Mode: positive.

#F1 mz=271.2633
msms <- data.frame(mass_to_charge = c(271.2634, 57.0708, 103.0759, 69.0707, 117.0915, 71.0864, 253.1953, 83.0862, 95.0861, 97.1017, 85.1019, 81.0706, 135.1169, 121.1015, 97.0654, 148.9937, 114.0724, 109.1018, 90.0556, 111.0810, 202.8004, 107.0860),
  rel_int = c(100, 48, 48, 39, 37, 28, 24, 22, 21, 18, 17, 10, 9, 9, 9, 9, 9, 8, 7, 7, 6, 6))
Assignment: By mass alone: 117.0915 C6H13O2+, 103.0759 C5H11O2+, 97.1017 C7H13+, 85.1019 C6H13+, 83.0862 C6H11+, 71.0864 C5H11+, 69.0707 C5H9+, 57.0708 C4H9+. No formula scored well. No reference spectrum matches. RT 58.4 min.

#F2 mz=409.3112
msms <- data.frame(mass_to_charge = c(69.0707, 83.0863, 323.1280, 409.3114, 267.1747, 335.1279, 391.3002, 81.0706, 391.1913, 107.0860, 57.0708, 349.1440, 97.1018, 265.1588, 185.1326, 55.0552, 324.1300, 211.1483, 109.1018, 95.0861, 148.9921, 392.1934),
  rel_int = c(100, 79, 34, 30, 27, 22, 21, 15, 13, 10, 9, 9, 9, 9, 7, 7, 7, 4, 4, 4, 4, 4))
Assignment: By mass alone: 107.0860 C8H11+, 97.1018 C7H13+, 83.0863 C6H11+, 81.0706 C6H9+, 69.0707 C5H9+, 57.0708 C4H9+, 55.0552 C4H7+. No formula scored well. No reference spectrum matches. RT 58.5 min.

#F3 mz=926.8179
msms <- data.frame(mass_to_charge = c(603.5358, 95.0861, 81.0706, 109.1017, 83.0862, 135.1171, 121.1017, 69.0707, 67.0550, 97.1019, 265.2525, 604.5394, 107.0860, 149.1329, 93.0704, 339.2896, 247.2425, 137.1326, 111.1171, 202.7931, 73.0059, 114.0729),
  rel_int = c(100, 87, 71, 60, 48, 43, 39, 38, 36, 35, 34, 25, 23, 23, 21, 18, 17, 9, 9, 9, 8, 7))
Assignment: By mass alone: 137.1326 C10H17+, 121.1017 C9H13+, 111.1171 C8H15+, 109.1017 C8H13+, 107.0860 C8H11+, 97.1019 C7H13+, 95.0861 C7H11+, 93.0704 C7H9+, 83.0862 C6H11+, 81.0706 C6H9+, 69.0707 C5H9+, 67.0550 C5H7+. No formula scored well. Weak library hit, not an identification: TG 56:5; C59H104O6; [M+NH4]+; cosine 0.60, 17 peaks. RT 58.8 min.

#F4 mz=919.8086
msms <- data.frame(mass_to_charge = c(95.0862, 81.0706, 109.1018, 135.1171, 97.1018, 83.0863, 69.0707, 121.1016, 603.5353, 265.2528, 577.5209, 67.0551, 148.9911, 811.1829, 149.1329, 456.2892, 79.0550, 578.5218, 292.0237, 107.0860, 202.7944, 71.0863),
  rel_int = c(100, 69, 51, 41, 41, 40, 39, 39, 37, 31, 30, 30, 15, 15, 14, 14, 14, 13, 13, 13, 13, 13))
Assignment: By mass alone: 121.1016 C9H13+, 109.1018 C8H13+, 107.0860 C8H11+, 97.1018 C7H13+, 95.0862 C7H11+, 83.0863 C6H11+, 81.0706 C6H9+, 79.0550 C6H7+, 71.0863 C5H11+, 69.0707 C5H9+, 67.0551 C5H7+. No formula scored well. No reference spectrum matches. RT 58.8 min.

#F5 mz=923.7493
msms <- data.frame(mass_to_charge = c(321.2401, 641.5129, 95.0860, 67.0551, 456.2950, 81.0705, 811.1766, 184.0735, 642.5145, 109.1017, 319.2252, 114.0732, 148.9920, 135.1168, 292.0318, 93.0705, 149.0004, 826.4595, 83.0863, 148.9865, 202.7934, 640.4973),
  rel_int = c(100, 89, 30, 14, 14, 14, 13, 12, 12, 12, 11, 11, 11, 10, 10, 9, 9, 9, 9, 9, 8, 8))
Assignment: By mass alone: 109.1017 C8H13+, 95.0860 C7H11+, 93.0705 C7H9+, 83.0863 C6H11+, 81.0705 C6H9+, 67.0551 C5H7+. No formula scored well. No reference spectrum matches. RT 59.4 min.

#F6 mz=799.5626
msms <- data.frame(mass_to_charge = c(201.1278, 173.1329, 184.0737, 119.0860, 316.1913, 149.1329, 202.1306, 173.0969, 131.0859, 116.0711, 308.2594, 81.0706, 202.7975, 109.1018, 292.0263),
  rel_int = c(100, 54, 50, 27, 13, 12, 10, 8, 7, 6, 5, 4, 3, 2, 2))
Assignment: By mass alone: 131.0859 C10H11+, 119.0860 C9H11+, 116.0711 C5H10NO2+. No formula scored well. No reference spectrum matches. RT 59.9 min.

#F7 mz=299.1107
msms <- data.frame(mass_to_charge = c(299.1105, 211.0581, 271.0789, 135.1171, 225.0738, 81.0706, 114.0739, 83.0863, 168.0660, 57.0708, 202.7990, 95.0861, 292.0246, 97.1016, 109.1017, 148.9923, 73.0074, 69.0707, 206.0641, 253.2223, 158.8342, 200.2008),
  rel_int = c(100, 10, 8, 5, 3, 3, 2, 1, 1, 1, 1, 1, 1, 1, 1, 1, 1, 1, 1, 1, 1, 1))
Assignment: By mass alone: 109.1017 C8H13+, 97.1016 C7H13+, 95.0861 C7H11+, 83.0863 C6H11+, 81.0706 C6H9+, 69.0707 C5H9+, 57.0708 C4H9+. No formula scored well. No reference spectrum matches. RT 60.1 min.

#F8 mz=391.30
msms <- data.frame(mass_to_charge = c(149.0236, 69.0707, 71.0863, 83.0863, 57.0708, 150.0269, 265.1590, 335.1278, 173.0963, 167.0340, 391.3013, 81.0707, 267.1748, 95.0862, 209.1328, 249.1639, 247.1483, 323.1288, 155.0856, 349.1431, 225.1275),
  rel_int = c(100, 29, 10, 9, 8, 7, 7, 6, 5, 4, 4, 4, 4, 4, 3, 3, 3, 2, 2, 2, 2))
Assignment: By mass alone: 83.0863 C6H11+, 71.0863 C5H11+, 69.0707 C5H9+, 57.0708 C4H9+. No formula scored well. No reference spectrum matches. RT 60.1 min.

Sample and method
Species: Aspergillus aculeatus
Instrument: Q Exactive
Title: FAC-MS A terreus
Tags: FAC-MS
